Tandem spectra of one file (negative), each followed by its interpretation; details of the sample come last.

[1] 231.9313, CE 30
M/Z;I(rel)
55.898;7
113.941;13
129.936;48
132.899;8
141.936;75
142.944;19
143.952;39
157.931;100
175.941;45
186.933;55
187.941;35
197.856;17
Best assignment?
Likely inorganic or metal-containing ion. Elutes at 5.8 min.

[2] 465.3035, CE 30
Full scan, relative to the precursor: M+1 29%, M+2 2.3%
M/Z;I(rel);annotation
75.009;1;C2H3O3-
96.960;7;HO4S-
465.303;100;precursor
Identity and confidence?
[M-H]- of C27H46O4S; a weak lead is cholesterol sulfate, CC(C)CCCC(C)C1CCC2C3CC=C4CC(OS(=O)(=O)O)CCC4(C)C3CCC12C or something close to it. This scan alone may not settle the call. Elutes at 5.8 min.
Chance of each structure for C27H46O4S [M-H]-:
- cholesterol sulfate, CC(C)CCCC(C)C1CCC2C3CC=C4CC(OS(=O)(=O)O)CCC4(C)C3CCC12C, p=37%
- CC(C)CCCC(C)C1CCC2C3CC=C4C(OS(=O)(=O)O)CCCC4(C)C3CCC12C, p=8%
- CC(CCC(C)(C)C)C1CCC2C3CC=C4CC(OS(=O)(=O)O)CCC4(C)C3CCC12C, p=7%
- CC(C)CCCC(C)C1CC2C3CC=C4CC(OS(=O)(=O)O)CCC4(C)C3CCC2(C)C1, p=6%
- CC(C)CCCC(C)C1CCC2C3CC=C4CCCC(OS(=O)(=O)O)C4(C)C3CCC12C, p=4%
- something else, p=38%

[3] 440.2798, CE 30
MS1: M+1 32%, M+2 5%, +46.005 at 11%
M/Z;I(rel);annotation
100.934;25;
107.050;6;C7H7O-
116.928;4;
155.038;5;
163.040;7;C9H7O3-
164.072;9;C9H10NO2-
180.066;100;C9H10NO3-
181.070;45;
199.028;11;
200.034;3;
305.142;3;
307.157;5;
351.147;7;
353.172;3;
397.293;38;
440.279;7;precursor
Which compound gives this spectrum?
A weak lead: FA 18:3 amide of tyrosine, C27H39NO4, [M-H]-. Elutes at 5.8 min.

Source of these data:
Organism or sample type: Mus musculus
Acquired on: Thermo Orbitrap Exploris 120
Study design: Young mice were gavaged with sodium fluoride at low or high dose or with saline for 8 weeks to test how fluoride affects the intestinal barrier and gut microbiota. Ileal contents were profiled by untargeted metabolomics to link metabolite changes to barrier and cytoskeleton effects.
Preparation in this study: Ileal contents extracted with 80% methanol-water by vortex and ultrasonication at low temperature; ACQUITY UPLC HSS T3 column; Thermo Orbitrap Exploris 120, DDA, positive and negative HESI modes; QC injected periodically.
Material: ileal contents
Time: 8 weeks
Strain: C57BL/6J
Dose: 12 mg/kg
Extract: 80% methanol-water
Treatment: sodium fluoride (gavage)
Dataset: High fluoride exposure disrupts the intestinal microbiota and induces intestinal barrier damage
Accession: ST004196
